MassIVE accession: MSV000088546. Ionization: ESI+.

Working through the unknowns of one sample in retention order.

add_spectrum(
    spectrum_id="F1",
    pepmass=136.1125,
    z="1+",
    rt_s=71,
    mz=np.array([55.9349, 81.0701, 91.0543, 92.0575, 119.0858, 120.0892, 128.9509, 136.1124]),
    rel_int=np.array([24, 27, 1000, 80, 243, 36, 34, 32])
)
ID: Ion formula probably C9H14N+. Another ion of the same compound would help confirm this. Estimated probability 0.90.
Annotated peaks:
136.1124 C9H14N+ precursor
119.0858 C9H11+ (loss of NH3)
91.0543 C7H7+ (loss of C2H7N)

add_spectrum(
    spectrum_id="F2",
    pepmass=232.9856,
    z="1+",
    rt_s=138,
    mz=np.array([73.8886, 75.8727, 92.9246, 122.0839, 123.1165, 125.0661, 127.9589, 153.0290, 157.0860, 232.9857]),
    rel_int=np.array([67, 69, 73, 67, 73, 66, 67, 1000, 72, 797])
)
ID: Losses from the precursor: SO3 to 153.0290. No formula scored well. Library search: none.

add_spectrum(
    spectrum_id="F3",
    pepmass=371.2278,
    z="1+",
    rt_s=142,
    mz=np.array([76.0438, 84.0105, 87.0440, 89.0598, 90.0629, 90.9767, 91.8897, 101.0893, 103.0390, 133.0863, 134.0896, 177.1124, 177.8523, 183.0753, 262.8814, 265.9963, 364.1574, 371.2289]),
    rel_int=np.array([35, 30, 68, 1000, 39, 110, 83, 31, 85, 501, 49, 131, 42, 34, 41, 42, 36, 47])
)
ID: Likely Octaethylene glycol, OCCOCCOCCOCCOCCOCCOCCOCCO (C16H34O9, [M+H]+). Likely class: Organooxygen compounds. This scan alone may not settle the call. Estimated probability 0.75.
Annotated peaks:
371.2289 C16H35O9+ precursor
177.1124 C8H17O4+ (*CCOCCOCCOCCO)
133.0863 C6H13O3+ (*CCOCCOCCO)
103.0390 C4H7O3+
89.0598 C4H9O2+ (*CCOCCO)
87.0440 C4H7O2+
Possible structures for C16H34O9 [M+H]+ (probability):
Octaethylene glycol, OCCOCCOCCOCCOCCOCCOCCOCCO (75%)
not listed (25%)

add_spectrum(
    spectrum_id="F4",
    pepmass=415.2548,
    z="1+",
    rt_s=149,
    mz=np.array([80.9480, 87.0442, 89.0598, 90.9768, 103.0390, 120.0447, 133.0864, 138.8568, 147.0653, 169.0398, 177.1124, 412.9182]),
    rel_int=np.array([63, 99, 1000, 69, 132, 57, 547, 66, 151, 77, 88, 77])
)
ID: Likely Nonaethylene glycol, OCCOCCOCCOCCOCCOCCOCCOCCOCCO (C18H38O10, [M+H]+). Likely class: Organooxygen compounds. Estimated probability 0.79.
Annotated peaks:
177.1124 C8H17O4+ (*CCOCCOCCOCCO)
147.0653 C6H11O4+
133.0864 C6H13O3+ (*CCOCCOCCO)
103.0390 C4H7O3+
89.0598 C4H9O2+ (*CCOCCO)
87.0442 C4H7O2+
Possible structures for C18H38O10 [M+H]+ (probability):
Nonaethylene glycol, OCCOCCOCCOCCOCCOCCOCCOCCOCCO (79%)
not listed (21%)

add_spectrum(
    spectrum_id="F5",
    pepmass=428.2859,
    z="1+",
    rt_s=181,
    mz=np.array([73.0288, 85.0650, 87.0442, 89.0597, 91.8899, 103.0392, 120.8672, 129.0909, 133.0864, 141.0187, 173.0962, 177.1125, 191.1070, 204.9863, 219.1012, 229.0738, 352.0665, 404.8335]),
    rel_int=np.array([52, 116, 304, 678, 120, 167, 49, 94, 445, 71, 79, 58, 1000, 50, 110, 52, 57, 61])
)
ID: [M+NH4]+ of C19H38O9; best candidate, uncertain: C=CCOCCOCCOCCOCCOCCOCCOCCOCCO. Likely class: Organooxygen compounds. This scan alone may not settle the call. Estimated probability 0.56.
Annotated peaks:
219.1012 C13H15O3+
191.1070 C12H15O2+
177.1125 C8H17O4+
173.0962 C12H13O+
141.0187 C6H5O4+
133.0864 C6H13O3+
129.0909 C7H13O2+
103.0392 C4H7O3+
89.0597 C4H9O2+
87.0442 C4H7O2+
85.0650 C5H9O+
73.0288 C3H5O2+
Possible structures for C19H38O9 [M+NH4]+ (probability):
C=CCOCCOCCOCCOCCOCCOCCOCCOCCO (56%)
C=C(C)OCCOCCOCCOCCOCCOCCOCCOCCO (4%)
not listed (40%)

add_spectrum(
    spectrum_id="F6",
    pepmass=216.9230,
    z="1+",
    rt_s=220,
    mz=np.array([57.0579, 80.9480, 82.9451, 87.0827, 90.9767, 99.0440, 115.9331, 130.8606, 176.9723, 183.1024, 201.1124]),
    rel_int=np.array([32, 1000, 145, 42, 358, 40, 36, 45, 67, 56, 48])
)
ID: Likely salt cluster ion: C2O2ClF3Na3+. Estimated probability 0.97.

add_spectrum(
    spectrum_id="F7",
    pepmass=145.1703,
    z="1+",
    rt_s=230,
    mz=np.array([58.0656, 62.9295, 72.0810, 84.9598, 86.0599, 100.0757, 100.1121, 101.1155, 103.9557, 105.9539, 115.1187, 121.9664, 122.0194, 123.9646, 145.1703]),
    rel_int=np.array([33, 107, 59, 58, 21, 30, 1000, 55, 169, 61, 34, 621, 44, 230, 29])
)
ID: Likely formula C8H20N2 ([M+H]+, ion C8H21N2+). Some main peaks are unassigned, so the spectrum may be mixed.

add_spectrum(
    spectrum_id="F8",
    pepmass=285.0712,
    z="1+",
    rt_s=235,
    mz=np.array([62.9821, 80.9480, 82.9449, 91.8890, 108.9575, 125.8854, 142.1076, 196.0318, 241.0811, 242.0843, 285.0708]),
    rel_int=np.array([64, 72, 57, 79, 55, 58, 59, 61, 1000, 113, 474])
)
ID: Losses from the precursor: CO2 to 241.0811. Formula candidates: C14H18ClO2S+ 0.12. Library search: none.
